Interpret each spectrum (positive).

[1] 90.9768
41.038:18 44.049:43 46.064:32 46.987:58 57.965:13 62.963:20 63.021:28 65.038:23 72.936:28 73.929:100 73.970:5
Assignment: Losses from the precursor: CO2 to 46.987.

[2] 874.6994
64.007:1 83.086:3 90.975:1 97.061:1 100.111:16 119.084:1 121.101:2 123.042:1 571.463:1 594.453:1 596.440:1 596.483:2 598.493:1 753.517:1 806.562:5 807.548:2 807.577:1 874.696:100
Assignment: Low-mass fragments fit 121.101 C9H13+, 100.111 C6H14N+, 83.086 C6H11+.

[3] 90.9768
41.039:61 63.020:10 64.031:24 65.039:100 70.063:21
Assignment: Not annotated.

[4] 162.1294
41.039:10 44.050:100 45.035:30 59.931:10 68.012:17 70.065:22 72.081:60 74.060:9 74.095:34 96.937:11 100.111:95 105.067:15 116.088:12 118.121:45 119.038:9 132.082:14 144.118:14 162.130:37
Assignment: Losses from the precursor: H2O to 144.118, C2H6O to 116.088. Low-mass fragments fit 100.111 C6H14N+, 74.095 C4H12N+, 72.081 C4H10N+, 44.050 C2H6N+, 41.039 C3H5+.

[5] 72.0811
42.034:20[C2H4N+ loss of C2H6] 44.050:100[C2H6N+ loss of C2H4] 55.934:5 55.956:6 56.050:20[C3H6N+ loss of CH4] 70.067:11 72.081:61[C4H10N+ precursor]
Assignment: Tentative composition C4H10N+. Estimated probability 0.59.

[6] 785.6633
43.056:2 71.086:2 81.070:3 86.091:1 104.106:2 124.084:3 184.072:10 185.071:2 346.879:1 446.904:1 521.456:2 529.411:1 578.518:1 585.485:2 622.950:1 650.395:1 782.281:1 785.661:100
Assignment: Low-mass fragments fit 104.106 C5H14NO+, 81.070 C6H9+, 71.086 C5H11+.

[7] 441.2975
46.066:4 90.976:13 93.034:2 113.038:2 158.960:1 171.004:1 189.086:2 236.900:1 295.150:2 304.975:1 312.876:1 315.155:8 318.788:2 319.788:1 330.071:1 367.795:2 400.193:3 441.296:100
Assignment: Tentative composition C26H42NaO4+. The call may need more than this one scan.

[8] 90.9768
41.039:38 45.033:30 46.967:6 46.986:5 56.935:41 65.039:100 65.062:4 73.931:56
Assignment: No annotation.

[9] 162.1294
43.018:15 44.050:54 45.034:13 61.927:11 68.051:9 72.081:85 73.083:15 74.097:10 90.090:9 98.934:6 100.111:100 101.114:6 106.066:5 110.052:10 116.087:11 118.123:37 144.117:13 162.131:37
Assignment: Losses from the precursor: C2H6O to 116.087. Low-mass fragments fit 100.111 C6H14N+, 44.050 C2H6N+.

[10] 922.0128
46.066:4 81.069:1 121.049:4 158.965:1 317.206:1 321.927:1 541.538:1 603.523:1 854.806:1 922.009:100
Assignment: Low-mass fragments fit 81.069 C6H9+, 46.066 C2H8N+.

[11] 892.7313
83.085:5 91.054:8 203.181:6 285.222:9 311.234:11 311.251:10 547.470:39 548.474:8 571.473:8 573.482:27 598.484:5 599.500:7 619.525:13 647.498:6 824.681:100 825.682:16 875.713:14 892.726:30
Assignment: Low-mass fragments fit 91.054 C7H7+, 83.085 C6H11+.

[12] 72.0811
42.035:20[C2H4N+ loss of C2H6] 44.050:100[C2H6N+ loss of C2H4] 55.934:7 55.957:7 57.056:7 70.063:7 72.080:12[C4H10N+ precursor]
Assignment: Tentative composition C4H10N+. Estimated probability 0.59.

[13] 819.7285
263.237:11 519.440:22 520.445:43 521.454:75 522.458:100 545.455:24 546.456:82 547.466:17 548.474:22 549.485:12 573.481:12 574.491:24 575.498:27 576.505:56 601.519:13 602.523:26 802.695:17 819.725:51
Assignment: No annotation.

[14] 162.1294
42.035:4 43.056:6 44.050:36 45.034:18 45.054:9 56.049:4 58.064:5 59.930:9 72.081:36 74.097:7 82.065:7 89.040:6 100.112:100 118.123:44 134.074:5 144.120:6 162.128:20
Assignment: Low-mass fragments fit 82.065 C5H8N+, 72.081 C4H10N+, 44.050 C2H6N+.

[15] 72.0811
44.013:5 44.050:100[C2H6N+ loss of C2H4] 55.956:11 72.081:33[C4H10N+ precursor]
Assignment: Tentative composition C4H10N+. Estimated probability 0.59.

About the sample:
Organism: Homo sapiens
Mass spectrometer: 6545 Q-TOF LC/MS
Dataset: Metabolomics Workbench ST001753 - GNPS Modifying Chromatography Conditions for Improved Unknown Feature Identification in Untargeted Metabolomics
Keywords: GNPS
